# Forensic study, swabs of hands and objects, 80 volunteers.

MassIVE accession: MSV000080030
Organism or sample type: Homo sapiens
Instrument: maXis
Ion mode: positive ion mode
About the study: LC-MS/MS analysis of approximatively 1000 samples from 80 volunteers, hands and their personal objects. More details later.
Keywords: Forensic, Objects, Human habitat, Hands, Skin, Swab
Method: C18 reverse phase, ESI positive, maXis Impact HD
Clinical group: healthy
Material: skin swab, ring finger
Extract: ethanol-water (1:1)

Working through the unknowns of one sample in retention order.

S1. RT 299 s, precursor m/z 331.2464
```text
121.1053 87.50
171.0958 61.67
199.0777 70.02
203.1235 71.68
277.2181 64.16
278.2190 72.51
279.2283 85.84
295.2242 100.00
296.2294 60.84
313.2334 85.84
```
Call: Best ion formula, uncertain: C18H35O5+. Some main peaks are unassigned, so the spectrum may be mixed.

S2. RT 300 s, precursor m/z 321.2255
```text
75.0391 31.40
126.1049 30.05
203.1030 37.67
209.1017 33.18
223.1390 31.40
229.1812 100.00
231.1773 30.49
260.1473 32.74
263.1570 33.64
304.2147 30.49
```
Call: Best ion formula, uncertain: C16H33O6+. This scan alone may not settle the call. Some main peaks are unassigned, so the spectrum may be mixed.

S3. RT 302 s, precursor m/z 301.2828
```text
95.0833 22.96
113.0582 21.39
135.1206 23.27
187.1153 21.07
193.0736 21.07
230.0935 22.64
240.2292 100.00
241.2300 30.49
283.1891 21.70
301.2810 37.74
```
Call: Best ion formula, uncertain: C17H37N2O2+. This scan alone may not settle the call. Some main peaks are unassigned, so the spectrum may be mixed.

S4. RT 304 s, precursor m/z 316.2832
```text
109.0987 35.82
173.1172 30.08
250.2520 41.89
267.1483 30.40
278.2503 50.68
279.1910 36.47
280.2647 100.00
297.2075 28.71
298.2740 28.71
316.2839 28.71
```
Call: Assigned ions: 280.2647 C18H34NO+, 250.2520 C17H32N+. Best ion formula, uncertain: C18H38NO3+. Some main peaks are unassigned, so the spectrum may be mixed.

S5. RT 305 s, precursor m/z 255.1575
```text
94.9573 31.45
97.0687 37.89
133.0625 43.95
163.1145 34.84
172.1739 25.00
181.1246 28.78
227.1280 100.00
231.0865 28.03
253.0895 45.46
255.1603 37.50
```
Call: Best ion formula, uncertain: C14H23O4+. This scan alone may not settle the call. Some main peaks are unassigned, so the spectrum may be mixed.

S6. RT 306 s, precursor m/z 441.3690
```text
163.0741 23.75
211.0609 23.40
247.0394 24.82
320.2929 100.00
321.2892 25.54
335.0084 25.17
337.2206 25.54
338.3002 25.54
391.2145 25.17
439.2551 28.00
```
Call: Likely CCCCCCC(O)CC=CCCCCCCCC(=O)NCCC[N+](C)(C)CC(=O)[O-] or a close isomer (C25H48N2O4, [M+H]+).

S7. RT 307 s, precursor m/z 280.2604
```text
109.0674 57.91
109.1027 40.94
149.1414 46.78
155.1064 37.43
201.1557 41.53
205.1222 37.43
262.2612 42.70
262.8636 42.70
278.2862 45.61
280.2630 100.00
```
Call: No annotation.

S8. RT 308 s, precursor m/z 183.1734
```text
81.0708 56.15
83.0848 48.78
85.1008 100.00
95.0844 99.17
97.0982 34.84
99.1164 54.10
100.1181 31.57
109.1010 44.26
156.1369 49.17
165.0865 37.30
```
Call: C12H23O+; most likely C12H22O as [M+H]+. No structure assigned. Some main peaks are unassigned, so the spectrum may be mixed.

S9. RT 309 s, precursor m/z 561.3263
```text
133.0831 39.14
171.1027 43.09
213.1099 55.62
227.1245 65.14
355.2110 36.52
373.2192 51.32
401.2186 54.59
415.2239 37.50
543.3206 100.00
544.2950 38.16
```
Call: Fragments: 373.2192 C19H33O7+, 227.1245 C7H19N2O6+. Best ion formula, uncertain: C29H45N4O7+.

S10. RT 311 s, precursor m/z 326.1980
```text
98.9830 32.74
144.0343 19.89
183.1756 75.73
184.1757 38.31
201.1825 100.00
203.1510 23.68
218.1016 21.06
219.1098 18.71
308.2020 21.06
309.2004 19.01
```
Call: Best ion formula, uncertain: C14H32NO5S+. Another ion of the same compound would help confirm this. Some main peaks are unassigned, so the spectrum may be mixed.

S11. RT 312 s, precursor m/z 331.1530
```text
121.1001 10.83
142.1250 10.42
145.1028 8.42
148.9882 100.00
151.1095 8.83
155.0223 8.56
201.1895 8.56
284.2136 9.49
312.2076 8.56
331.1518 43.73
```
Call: C14H28NaO5S+; most likely C14H28O5S as [M+Na]+. No structure assigned. Another ion of the same compound would help confirm this.

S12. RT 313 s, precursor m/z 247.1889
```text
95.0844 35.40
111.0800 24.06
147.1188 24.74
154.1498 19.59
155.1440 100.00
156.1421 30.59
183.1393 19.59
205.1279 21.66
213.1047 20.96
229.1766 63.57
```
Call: The ion is C13H27O4+. This scan alone may not settle the call.

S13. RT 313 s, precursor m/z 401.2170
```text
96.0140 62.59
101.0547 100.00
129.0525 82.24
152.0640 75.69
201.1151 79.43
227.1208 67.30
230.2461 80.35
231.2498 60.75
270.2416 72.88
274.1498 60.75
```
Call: Best ion formula, uncertain: C20H33O8+. This scan alone may not settle the call. Some main peaks are unassigned, so the spectrum may be mixed.

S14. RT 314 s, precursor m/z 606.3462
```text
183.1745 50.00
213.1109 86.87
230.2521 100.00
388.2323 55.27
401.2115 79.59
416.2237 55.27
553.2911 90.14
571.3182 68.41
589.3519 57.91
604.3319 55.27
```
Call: Best ion formula, uncertain: C29H52NO12+. Another ion of the same compound would help confirm this.

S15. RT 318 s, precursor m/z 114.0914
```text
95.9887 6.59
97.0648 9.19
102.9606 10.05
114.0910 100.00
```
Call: Best ion formula, uncertain: C6H12NO+.

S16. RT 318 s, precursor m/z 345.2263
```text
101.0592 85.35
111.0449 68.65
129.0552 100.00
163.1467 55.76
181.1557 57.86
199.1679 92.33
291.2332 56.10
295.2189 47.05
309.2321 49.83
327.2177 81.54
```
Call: Main product ions: 327.2177 C18H31O5+, 199.1679 C12H23O2+, 163.1467 C12H19+, 129.0552 C6H9O3+, 111.0449 C6H7O2+, 101.0592 C5H9O2+. C18H33O6+; most likely C18H32O6 as [M+H]+. No structure assigned. Some main peaks are unassigned, so the spectrum may be mixed.

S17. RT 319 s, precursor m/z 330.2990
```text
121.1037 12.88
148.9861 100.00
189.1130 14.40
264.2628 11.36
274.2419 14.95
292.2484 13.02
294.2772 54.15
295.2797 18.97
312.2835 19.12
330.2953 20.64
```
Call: Best ion formula, uncertain: C19H40NO3+. Some main peaks are unassigned, so the spectrum may be mixed.

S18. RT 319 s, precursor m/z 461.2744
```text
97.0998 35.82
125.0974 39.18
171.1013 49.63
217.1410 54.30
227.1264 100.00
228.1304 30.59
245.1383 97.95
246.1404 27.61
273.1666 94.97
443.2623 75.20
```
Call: Best ion formula, uncertain: C23H41O9+. This scan alone may not settle the call. Some main peaks are unassigned, so the spectrum may be mixed.

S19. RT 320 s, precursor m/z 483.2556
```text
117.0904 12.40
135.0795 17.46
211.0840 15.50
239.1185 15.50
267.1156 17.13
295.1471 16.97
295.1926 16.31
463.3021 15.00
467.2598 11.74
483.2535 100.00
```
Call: The ion is C23H40NaO9+. Another ion of the same compound would help confirm this.

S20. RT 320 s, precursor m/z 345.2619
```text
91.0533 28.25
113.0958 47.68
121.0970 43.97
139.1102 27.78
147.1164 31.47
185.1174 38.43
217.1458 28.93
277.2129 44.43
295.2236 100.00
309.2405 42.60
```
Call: Best ion formula, uncertain: C19H37O5+. Some main peaks are unassigned, so the spectrum may be mixed.

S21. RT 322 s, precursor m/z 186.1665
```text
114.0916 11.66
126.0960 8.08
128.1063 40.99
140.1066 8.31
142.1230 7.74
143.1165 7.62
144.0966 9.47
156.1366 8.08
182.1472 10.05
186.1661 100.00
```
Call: Unknown.

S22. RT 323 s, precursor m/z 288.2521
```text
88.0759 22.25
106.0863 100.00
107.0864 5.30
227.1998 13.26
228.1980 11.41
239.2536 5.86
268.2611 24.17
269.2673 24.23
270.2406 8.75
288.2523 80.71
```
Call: Tentatively Lauryl diethanolamide, CCCCCCCCCCCC(=O)N(CCO)CCO or a related isomer (C16H33NO3, [M+H]+).
Ranked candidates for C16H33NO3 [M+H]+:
- Lauryl diethanolamide, CCCCCCCCCCCC(=O)N(CCO)CCO: 0.56
- none of these: 0.44

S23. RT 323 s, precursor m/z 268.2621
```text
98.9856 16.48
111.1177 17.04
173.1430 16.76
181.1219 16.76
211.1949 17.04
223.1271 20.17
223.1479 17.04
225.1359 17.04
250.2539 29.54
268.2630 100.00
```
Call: Best ion formula, uncertain: C17H34NO+. Some main peaks are unassigned, so the spectrum may be mixed.

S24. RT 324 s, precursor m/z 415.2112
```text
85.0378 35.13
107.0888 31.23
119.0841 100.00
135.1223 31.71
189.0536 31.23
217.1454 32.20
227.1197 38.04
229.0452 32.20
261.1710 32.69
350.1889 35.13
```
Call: Best ion formula, uncertain: C24H31O6+. This scan alone may not settle the call. Some main peaks are unassigned, so the spectrum may be mixed.

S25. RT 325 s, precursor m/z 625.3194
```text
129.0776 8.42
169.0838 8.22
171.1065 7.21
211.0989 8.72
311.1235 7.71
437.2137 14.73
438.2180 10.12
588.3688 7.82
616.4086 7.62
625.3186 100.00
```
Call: The ion is C30H50NaO12+. Another ion of the same compound would help confirm this.

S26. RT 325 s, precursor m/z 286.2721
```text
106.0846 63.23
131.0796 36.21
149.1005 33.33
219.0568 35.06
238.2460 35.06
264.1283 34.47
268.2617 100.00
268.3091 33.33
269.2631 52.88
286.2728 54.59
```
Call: Best ion formula, uncertain: C17H36NO2+. Some main peaks are unassigned, so the spectrum may be mixed.

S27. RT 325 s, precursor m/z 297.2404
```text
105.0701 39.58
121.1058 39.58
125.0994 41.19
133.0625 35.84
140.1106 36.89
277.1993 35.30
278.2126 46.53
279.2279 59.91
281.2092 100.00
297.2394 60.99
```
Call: Best ion formula, uncertain: C18H33O3+. This scan alone may not settle the call. Some main peaks are unassigned, so the spectrum may be mixed.

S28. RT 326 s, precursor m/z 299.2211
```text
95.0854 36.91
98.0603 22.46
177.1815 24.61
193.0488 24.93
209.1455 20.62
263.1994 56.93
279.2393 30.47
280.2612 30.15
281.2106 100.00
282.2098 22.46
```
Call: Main product ions: 281.2106 C17H29O3+, 263.1994 C17H27O2+, 95.0854 C7H11+. Best ion formula, uncertain: C17H31O4+. Some main peaks are unassigned, so the spectrum may be mixed.

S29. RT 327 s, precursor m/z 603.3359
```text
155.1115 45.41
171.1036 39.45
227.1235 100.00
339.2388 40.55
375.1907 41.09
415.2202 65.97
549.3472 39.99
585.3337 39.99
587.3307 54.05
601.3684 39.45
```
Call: The ion is C30H51O12+. This scan alone may not settle the call.

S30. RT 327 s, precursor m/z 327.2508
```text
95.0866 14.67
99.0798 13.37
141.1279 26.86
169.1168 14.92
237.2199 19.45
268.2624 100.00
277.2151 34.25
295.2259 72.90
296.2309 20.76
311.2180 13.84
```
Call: Best ion formula, uncertain: C19H35O4+. This scan alone may not settle the call.
